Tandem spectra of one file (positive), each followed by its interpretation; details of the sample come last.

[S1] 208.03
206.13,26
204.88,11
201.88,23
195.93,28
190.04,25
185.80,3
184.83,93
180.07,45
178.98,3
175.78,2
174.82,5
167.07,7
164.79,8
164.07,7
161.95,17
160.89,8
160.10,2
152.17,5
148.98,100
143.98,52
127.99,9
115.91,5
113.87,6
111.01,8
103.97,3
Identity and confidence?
Likely inorganic or metal-containing ion. It comes off at 176 s.

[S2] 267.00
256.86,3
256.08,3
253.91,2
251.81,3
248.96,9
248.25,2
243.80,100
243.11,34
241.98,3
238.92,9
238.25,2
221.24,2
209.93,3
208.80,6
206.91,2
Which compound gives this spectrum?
Likely inorganic or metal-containing ion. It comes off at 91 s.

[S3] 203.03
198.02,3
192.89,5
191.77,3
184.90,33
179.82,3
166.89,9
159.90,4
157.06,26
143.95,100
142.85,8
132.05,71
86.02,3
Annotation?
Likely inorganic or metal-containing ion. It comes off at 118 s.

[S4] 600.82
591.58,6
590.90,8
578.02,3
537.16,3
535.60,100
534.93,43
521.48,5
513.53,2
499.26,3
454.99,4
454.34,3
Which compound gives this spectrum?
Likely inorganic or metal-containing ion. It comes off at 840 s.

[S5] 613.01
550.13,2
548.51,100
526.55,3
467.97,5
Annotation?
Likely inorganic or metal-containing ion. It comes off at 900 s.

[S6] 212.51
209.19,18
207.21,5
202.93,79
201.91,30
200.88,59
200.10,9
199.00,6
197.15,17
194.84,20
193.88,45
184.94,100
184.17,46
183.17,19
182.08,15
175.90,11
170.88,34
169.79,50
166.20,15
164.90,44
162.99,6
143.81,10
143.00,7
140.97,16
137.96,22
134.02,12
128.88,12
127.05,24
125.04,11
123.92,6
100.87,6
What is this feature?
Likely inorganic or metal-containing ion. It comes off at 127 s.

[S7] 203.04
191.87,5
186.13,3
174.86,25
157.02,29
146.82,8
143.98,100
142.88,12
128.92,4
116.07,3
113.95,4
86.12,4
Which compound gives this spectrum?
Likely inorganic or metal-containing ion. It comes off at 85 s.

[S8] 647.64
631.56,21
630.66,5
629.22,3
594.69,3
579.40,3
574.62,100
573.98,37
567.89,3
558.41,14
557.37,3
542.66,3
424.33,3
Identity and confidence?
Likely inorganic or metal-containing ion. It comes off at 1220 s.

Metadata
Species: Okeania lorea
MS platform: LTQ Advantage Max spectrometer
Study design: Cyanobacterial samples identified as Okeania lorea were analysed by LC-MS/MS for GNPS molecular networking.
Sample metadata: method: LTQ Advantage Max
Project: Cyanobacteria, Okeania lorea
